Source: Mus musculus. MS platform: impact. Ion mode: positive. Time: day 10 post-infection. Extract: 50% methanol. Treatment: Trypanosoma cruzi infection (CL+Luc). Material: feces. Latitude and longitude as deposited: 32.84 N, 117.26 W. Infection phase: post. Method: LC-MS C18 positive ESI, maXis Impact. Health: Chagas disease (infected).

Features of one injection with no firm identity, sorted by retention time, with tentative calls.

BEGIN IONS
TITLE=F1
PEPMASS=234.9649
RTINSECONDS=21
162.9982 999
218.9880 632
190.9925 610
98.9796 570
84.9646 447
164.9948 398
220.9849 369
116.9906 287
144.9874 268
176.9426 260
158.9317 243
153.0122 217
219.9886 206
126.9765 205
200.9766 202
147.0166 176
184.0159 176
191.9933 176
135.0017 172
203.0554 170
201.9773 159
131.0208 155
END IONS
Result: Precursor loses H2S to 200.9766.

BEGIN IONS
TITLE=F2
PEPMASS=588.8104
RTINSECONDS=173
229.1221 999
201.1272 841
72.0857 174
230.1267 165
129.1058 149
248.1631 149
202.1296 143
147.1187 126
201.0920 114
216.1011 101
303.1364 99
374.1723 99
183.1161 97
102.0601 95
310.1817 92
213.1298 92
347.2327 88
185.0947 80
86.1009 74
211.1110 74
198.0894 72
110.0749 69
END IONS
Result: Unknown.

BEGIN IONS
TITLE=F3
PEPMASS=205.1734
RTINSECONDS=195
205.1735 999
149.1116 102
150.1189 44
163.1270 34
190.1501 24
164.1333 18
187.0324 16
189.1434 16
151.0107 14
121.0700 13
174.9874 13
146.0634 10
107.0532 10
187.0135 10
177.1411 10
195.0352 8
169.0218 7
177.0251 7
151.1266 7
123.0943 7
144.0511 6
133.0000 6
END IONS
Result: Precursor loses C3H6 to 163.1270, C4H8 to 149.1116.

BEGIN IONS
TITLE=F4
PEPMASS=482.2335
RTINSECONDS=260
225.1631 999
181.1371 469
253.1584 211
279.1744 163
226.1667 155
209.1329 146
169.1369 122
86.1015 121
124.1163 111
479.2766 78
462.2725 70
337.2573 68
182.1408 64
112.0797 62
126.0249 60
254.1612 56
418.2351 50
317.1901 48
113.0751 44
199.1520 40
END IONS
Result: Ion formula probably C26H32N3O6+. This ion alone may not settle the call. Confidence 0.66.
Annotated peaks: 209.1329 C16H17+

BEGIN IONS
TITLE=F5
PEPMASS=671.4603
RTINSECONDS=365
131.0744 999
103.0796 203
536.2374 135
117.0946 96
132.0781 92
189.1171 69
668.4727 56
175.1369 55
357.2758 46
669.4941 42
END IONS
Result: Ion formula probably C33H67O13+. This ion alone may not settle the call. Some main peaks are unassigned, so the spectrum may be mixed.

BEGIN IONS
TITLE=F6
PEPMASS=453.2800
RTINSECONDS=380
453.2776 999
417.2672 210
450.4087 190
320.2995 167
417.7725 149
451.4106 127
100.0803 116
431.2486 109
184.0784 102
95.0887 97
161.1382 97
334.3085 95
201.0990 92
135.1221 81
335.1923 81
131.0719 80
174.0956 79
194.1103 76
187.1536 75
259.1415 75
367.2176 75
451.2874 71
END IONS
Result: No annotation.

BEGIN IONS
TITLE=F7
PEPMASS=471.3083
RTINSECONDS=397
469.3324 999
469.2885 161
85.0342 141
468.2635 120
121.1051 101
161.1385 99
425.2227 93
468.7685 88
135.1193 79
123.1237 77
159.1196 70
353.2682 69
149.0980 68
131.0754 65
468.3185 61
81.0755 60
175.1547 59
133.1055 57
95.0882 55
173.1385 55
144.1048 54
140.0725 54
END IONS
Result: Unknown.
